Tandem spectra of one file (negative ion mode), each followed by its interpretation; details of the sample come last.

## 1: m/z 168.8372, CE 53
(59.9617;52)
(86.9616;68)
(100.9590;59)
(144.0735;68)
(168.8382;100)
Reads as inorganic or metal-containing ion. Eluted at 19.2 min.

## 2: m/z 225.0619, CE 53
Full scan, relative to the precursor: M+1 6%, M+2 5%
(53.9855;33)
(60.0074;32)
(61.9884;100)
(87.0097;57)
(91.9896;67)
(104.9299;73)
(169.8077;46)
Ion formula probably C7H13O8-. Another ion of the same compound would help confirm this. Some main peaks are unassigned, so the spectrum may be mixed. Eluted at 19.4 min.

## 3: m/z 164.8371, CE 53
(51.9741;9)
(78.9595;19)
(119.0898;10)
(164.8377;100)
Reads as inorganic or metal-containing ion. A better scan would help confirm this. Eluted at 19.6 min.

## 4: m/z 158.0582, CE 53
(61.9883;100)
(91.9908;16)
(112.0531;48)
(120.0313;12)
Ion formula probably C3H13NO4P-. The spectrum may be mixed. Eluted at 19.8 min.

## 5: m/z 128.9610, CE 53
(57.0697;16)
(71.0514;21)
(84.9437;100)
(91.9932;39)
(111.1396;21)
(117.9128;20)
Reads as inorganic or metal-containing ion. A better scan would help confirm this. The spectrum may be mixed. Eluted at 19.9 min.

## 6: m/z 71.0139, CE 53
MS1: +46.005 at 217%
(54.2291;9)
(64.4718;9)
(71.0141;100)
Ion formula probably C3H3O2-. A better scan would help confirm this. Eluted at 19.9 min.

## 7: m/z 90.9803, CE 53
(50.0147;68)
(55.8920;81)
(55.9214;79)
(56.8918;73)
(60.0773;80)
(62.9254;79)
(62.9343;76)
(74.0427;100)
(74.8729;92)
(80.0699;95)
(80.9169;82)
Reads as inorganic or metal-containing ion. The spectrum may be mixed. Eluted at 20.0 min.

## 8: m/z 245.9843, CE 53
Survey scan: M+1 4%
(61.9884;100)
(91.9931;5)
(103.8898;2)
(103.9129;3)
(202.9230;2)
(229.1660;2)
Tentative formulas, best first: C4H9NO7PS- (55% of fragment height). Eluted at 20.2 min.

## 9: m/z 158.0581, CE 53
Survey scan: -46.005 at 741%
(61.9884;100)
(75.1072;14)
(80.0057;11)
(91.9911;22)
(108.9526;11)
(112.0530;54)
Ion formula probably C3H13NO4P-. Eluted at 20.4 min.

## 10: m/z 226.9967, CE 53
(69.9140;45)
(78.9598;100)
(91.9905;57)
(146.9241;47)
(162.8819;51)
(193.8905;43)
Reads as inorganic or metal-containing ion. Eluted at 20.5 min.

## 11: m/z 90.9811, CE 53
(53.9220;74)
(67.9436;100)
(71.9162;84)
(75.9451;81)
Reads as inorganic or metal-containing ion. The spectrum may be mixed. Eluted at 20.6 min.

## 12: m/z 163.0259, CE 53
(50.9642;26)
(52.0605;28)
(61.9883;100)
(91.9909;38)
Ion formula probably C6H3N4O2-. The spectrum may be mixed. Eluted at 20.9 min.

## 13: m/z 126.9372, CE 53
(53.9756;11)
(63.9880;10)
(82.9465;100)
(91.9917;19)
Reads as inorganic or metal-containing ion. Eluted at 21.0 min.

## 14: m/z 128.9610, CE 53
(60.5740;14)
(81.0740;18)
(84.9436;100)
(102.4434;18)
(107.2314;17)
Reads as inorganic or metal-containing ion. A better scan would help confirm this. The spectrum may be mixed. Eluted at 21.0 min.

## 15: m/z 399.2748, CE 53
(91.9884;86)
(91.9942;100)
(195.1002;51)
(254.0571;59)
Ion formula probably C22H39O6-. Some main peaks are unassigned, so the spectrum may be mixed. Eluted at 21.2 min.

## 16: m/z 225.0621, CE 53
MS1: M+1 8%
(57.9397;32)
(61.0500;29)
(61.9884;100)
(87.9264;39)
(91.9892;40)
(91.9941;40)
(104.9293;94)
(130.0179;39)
Ion formula probably C8H9N4O4-. Another ion of the same compound would help confirm this. Some main peaks are unassigned, so the spectrum may be mixed. Eluted at 21.5 min.

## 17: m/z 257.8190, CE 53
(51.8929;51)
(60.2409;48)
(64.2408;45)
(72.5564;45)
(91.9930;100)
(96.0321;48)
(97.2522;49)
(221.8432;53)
Reads as inorganic or metal-containing ion. A better scan would help confirm this. Eluted at 21.6 min.

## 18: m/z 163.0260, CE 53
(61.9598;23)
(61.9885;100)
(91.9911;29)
Ion formula probably C6H3N4O2-. The spectrum may be mixed. Eluted at 21.7 min.

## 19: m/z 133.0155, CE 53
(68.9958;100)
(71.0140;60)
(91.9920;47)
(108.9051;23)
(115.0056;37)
Losses from the precursor: H2O to 115.0056. Low-mass fragments fit 71.0140 C3H3O2-. The spectrum may be mixed. Eluted at 22.0 min.

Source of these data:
Sample origin: Mus musculus
Mass spectrometer: Thermo Q Exactive Orbitrap
Preparation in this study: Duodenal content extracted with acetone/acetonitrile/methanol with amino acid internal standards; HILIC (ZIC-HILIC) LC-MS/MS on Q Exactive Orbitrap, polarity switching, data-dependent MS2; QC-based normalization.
Material: duodenum intestinal content
Treatment: vehicle (saline)
Time: 4 h after injection
Sample metadata: treatment group: Vehicle; sample source: Intestinal content
Data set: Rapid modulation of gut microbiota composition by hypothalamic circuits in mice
